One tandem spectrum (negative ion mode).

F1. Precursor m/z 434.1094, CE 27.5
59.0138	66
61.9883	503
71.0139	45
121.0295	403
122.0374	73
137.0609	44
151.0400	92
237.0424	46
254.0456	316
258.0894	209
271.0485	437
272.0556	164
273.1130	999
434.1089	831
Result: Precursor loses C6H12O6 to 254.0456. Small ions: 121.0295 C7H5O2-, 59.0138 C2H3O2-.

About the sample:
Organism listed for the study: Bletilla striata
MS platform: Q Exactive
Dataset: Reference metabolome of Bletilla striata, several tissues, redundant spectra removed
